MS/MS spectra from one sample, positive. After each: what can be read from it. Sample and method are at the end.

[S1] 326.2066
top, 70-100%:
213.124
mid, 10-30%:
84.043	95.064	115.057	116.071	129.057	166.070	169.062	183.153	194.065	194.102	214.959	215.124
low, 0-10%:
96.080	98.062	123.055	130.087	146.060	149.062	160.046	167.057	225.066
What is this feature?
Best ion formula, uncertain: C16H28N3O4+. This scan alone may not settle the call. Elutes at 49 s.
Ranked candidates for C16H27N3O4 [M+H]+: Ile-Pro-Pro, CCC(C)C(N)C(=O)N1CCCC1C(=O)N1CCCC1C(=O)O 28% | Leu-Pro-Pro, CC(C)CC(N)C(=O)N1CCCC1C(=O)N1CCCC1C(=O)O 5% | something else 67%
Fragment ions: m/z 213.124 C10H17N2O3+ (loss of C6H11NO) | m/z 169.062 C7H9N2O3+ (loss of C9H19NO) | m/z 146.060 C9H8NO+ (loss of C7H20N2O3) | m/z 130.087 C6H12NO2+ (loss of C10H16N2O2) | m/z 123.055 C6H7N2O+ | m/z 116.071 C5H10NO2+ | m/z 96.080 C6H10N+

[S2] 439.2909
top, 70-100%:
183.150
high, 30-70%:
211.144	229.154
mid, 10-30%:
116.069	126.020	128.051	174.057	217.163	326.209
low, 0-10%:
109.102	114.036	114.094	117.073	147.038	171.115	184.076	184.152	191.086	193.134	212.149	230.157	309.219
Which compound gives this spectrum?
Ion C22H39N4O5+, likely [M+H]+ of C22H38N4O5; structure open. Class: Polypeptides. This scan alone may not settle the call. Elutes at 126 s.
Ranked candidates for C22H38N4O5 [M+H]+: CCC(C)C(N)C(=O)N1CCCC1C(=O)NC(CC(C)C)C(=O)N1CCCC1C(=O)O (in silico) 6% | CC(C)CC(N)C(=O)N1CCCC1C(=O)NC(CC(C)C)C(=O)N1CCCC1C(=O)O (in silico) 5% | CCC(C)C(NC(=O)C1CCCN1C(=O)C(N)CC(C)C)C(=O)N1CCCC1C(=O)O (in silico) 3% | something else 86%
Fragment ions: m/z 309.219 C17H29N2O3+ (loss of C5H10N2O2) | m/z 229.154 C11H21N2O3+ | m/z 211.144 C11H19N2O2+ | m/z 193.134 C11H17N2O+ | m/z 191.086 C15H11+ | m/z 184.076 C12H10NO+ | m/z 183.150 C10H19N2O+ | m/z 128.051 C9H6N+ | m/z 109.102 C8H13+

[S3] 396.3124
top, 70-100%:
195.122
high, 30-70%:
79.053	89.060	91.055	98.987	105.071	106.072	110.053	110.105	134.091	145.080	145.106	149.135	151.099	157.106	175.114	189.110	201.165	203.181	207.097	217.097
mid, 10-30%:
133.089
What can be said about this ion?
Best ion formula, uncertain: C23H42NO4+. This scan alone may not settle the call. Some main peaks are unassigned, so the spectrum may be mixed. Elutes at 298 s.

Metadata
Source: Mus musculus
Instrument: impact
Study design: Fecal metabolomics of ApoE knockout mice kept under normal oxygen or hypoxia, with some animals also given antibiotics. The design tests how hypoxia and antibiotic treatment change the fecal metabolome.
Genotype: ApoE knockout
Material: feces
Study: ApoE-Knockout Mice Hypoxia Antibiotics
